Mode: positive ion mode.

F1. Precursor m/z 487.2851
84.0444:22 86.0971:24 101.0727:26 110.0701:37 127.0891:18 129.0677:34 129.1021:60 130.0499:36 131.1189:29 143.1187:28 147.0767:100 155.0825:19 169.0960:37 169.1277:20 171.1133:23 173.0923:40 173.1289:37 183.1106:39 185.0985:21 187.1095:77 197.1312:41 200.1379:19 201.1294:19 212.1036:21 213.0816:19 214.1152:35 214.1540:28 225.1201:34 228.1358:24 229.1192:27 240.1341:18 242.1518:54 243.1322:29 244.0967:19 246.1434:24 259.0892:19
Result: Ranked ion formulas (unconfirmed): C24H43N2O6S+ (score 0.10, explains 95%). Small ions: 101.0727 C4H9N2O+, 86.0971 C5H12N+. Commonly read as 86.0971 (leucine or isoleucine immonium), though other structures fit. Elutes at 159 s.

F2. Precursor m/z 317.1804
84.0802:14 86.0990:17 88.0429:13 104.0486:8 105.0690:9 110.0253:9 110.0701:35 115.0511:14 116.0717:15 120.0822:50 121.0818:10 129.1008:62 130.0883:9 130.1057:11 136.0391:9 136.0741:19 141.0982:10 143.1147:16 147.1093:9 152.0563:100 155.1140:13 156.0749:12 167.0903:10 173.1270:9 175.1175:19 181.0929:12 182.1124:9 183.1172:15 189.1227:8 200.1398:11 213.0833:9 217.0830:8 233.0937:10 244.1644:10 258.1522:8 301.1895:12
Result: Best ion formula, uncertain: C13H25N4O5+. The call may need more than this one scan. Estimated probability 0.62. Elutes at 139 s.

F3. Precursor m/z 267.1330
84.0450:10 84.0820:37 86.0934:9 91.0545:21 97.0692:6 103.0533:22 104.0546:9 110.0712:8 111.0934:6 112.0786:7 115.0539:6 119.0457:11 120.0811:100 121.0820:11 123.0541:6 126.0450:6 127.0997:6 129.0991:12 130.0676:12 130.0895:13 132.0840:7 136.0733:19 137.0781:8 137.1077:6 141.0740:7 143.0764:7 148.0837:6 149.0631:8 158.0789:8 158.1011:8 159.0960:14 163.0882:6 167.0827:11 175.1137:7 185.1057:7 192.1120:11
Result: Likely formula C13H18N2O4 ([M+H]+, ion C13H19N2O4+). A better scan would help confirm this. Estimated probability 0.72. Elutes at 127 s.

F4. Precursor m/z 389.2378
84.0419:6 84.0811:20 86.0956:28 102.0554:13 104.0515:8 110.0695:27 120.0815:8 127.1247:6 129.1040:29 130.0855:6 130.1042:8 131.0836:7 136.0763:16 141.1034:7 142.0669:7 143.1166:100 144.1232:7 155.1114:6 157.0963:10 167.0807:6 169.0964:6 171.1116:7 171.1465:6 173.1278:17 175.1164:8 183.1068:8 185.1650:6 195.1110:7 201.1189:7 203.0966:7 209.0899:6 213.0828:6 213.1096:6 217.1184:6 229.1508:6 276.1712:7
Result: Likely formula C17H32N4O6 ([M+H]+, ion C17H33N4O6+). A better scan would help confirm this. Estimated probability 0.82. Elutes at 163 s.

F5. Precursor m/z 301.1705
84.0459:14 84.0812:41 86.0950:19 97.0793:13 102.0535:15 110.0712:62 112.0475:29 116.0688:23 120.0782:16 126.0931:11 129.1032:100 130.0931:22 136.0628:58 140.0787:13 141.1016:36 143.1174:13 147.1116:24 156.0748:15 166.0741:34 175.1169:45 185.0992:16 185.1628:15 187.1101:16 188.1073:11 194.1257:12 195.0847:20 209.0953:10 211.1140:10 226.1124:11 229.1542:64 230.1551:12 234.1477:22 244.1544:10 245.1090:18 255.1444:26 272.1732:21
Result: Precursor loses C4H8 to 245.1090. Small ions: 116.0688 C5H10NO2+, 86.0950 C5H12N+, 84.0812 C5H10N+. Commonly read as 86.0950 (leucine or isoleucine immonium), 84.0812 (lysine or pipecolate immonium), though other structures fit. Elutes at 144 s.

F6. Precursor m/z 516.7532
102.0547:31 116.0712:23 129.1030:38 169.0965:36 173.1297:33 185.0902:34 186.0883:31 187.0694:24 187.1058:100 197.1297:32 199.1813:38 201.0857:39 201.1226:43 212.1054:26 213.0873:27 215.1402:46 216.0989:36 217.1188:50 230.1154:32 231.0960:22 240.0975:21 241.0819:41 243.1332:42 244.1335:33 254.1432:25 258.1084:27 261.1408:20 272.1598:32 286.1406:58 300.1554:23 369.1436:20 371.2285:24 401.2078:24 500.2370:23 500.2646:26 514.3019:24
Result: Small ions: 116.0712 C5H10NO2+, 102.0547 C4H8NO2+. Elutes at 166 s.

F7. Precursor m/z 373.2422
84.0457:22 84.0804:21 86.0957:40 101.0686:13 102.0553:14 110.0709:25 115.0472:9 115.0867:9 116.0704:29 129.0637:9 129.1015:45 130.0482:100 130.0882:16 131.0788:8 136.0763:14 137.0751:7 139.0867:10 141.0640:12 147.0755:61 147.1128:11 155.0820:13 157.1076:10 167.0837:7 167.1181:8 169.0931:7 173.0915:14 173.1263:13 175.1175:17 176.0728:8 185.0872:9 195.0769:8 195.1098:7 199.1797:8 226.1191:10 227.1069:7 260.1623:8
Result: Small ions: 116.0704 C5H10NO2+, 86.0957 C5H12N+, 84.0457 C4H6NO+. Commonly read as 86.0957 (leucine or isoleucine immonium), 84.0457 (glutamate or glutamine fragment), though other structures fit. Elutes at 155 s.

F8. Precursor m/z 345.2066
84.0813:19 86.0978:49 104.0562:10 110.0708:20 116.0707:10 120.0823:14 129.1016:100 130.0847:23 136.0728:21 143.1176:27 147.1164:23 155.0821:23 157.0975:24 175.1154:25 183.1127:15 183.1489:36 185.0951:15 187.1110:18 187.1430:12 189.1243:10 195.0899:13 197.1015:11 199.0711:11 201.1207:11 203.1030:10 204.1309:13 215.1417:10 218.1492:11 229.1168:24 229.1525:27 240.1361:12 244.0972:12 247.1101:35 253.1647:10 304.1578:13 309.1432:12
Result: Small ions: 116.0707 C5H10NO2+, 86.0978 C5H12N+, 84.0813 C5H10N+. Commonly read as 86.0978 (leucine or isoleucine immonium), 84.0813 (lysine or pipecolate immonium), though other structures fit. Elutes at 160 s.

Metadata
Species: Mus musculus
Mass spectrometer: maXis
This injection: background: antibiotic treated (ampicillin, vancomycin, neomycin, metronidazole); method: C18 reverse phase, ESI positive, maXis Impact HD; health: healthy; extract: methanol-water (7:3); material: duodenum; treatment: gavage of phenylalanocholic, leucocholic and tyrosocholic acid mix
Title: Antibiotic Mice All Tissue
Keywords: Antibiotics, Bile Acids, Mice tissue
